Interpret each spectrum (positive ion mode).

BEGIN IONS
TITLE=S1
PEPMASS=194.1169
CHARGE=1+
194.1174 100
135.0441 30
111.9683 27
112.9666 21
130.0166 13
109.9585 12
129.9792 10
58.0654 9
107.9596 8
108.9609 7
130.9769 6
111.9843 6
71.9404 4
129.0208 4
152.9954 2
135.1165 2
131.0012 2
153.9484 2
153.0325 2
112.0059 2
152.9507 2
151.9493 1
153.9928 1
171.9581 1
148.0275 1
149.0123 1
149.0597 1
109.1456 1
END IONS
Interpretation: Best ion formula, uncertain: C11H16NO2+. tR 412 s.

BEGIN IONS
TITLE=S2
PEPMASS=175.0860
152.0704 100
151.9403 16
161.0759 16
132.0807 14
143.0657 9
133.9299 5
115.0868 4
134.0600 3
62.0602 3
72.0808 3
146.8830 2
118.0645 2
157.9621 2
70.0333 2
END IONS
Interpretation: Best ion formula, uncertain: C10H11N2O+. The call may need more than this one scan. tR 448 s.

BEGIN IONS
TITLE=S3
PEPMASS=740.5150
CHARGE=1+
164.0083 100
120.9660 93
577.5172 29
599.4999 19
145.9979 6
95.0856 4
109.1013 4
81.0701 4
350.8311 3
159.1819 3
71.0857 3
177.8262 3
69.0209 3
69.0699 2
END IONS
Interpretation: Ion C39H76NNaO8P+, likely [M+Na]+ of C39H76NO8P; structure open. Class: Glycerophospholipids. tR 464 s.
Fragment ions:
- m/z 599.4999 C37H68NaO4+
- m/z 164.0083 C2H8NNaO4P+
- m/z 145.9979 C2H6NNaO3P+
- m/z 109.1013 C8H13+
- m/z 95.0856 C7H11+

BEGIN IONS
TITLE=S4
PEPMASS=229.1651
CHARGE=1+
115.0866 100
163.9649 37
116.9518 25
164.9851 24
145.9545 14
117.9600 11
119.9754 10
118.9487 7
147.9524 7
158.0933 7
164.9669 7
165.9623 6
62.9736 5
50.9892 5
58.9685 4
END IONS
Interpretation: Composition C10H21N4O2+; not identified further. Much of the strong signal is not assigned to this ion. tR 465 s.

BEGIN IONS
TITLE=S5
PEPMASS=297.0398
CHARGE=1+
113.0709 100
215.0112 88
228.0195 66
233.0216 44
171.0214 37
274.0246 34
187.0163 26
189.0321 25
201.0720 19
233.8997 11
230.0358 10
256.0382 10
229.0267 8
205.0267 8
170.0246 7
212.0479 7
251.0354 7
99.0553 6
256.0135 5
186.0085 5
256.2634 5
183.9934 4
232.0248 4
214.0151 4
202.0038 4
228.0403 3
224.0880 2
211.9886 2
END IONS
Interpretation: Fragments with one fitting formula: 113.0709 C5H9N2O+, 99.0553 C4H7N2O+. No confident formula. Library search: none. tR 474 s.

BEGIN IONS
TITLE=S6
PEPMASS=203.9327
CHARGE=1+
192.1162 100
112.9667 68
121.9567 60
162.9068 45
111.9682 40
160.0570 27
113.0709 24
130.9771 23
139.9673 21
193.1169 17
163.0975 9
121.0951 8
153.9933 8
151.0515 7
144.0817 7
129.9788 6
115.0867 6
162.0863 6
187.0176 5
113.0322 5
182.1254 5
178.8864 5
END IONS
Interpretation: No confident formula. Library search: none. tR 486 s.

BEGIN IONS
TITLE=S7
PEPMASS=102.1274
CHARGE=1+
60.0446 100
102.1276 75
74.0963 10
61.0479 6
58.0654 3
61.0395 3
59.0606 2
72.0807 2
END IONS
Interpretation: Composition C6H16N+; not identified further. Much of the strong signal is not assigned to this ion. tR 491 s.

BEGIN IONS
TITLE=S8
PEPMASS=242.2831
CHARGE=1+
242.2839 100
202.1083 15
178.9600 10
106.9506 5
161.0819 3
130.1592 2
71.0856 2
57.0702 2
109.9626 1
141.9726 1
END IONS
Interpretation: Best ion formula, uncertain: C16H36N+. tR 505 s.

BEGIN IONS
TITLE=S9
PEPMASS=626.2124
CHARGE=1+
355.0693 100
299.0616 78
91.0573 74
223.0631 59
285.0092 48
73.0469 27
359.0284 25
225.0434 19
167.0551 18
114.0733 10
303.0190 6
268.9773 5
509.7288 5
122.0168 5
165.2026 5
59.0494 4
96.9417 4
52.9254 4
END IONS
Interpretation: Likely siloxane background ion. tR 528 s.

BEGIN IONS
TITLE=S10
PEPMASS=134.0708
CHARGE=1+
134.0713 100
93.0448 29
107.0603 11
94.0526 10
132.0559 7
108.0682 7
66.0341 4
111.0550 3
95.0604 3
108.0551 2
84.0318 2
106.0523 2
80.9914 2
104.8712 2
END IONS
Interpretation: Composition C7H8N3+; not identified further. A better scan would help confirm this. tR 564 s.
Fragment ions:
- m/z 134.0713 C7H8N3+ (precursor)
- m/z 108.0682 C6H8N2+•
- m/z 108.0551 C5H6N3+ (C2H2 lost)
- m/z 107.0603 C6H7N2+ (HCN lost)
- m/z 95.0604 C5H7N2+ (C2HN lost)
- m/z 94.0526 C5H6N2+•
- m/z 93.0448 C5H5N2+ (C2H3N lost)
- m/z 66.0341 C4H4N+ (C3H4N2 lost)

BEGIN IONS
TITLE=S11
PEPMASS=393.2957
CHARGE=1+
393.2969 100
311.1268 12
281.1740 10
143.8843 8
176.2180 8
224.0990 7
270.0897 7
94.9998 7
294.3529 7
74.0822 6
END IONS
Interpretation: Best ion formula, uncertain: C22H42NaO4+. Another ion of the same compound would help confirm this. tR 578 s.

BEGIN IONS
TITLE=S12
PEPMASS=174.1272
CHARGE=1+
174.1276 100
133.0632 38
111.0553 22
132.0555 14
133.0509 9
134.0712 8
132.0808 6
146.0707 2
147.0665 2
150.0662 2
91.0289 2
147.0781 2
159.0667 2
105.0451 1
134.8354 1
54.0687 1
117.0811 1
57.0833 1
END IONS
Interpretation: Best ion formula, uncertain: C12H16N+. The call may need more than this one scan. tR 593 s.

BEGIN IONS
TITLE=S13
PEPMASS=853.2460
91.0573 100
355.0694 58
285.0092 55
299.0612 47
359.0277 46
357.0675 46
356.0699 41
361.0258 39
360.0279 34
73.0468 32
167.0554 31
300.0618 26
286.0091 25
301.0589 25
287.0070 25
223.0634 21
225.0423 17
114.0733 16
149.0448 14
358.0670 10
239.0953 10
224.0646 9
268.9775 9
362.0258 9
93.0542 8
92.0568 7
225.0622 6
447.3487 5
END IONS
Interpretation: Fragments with one fitting formula: 149.0448 C5H9O5+, 93.0542 C3H9O3+. No confident formula. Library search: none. tR 597 s.

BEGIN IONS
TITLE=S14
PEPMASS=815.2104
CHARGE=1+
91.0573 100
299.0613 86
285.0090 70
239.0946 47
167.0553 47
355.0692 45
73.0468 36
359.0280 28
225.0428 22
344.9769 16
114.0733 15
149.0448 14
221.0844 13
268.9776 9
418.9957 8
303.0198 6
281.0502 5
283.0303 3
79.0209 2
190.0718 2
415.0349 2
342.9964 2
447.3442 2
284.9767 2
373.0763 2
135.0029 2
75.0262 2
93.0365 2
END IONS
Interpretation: Likely siloxane background ion. tR 599 s.

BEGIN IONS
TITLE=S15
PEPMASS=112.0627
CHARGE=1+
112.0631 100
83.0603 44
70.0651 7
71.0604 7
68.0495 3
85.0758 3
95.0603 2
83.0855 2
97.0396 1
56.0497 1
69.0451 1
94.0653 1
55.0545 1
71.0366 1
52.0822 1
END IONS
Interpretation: Fragments with one fitting formula: 83.0603 C4H7N2+, 71.0604 C3H7N2+, 70.0651 C4H8N+, 68.0495 C4H6N+. No confident formula. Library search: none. tR 614 s.

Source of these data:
Source given for the study: Mammalia
Acquired on: Q Exactive
Preparation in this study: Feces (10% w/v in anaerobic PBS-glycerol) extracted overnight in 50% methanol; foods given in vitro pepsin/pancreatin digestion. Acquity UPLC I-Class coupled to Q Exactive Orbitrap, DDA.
Method: LC-MS/MS, Q Exactive, DDA
Dataset: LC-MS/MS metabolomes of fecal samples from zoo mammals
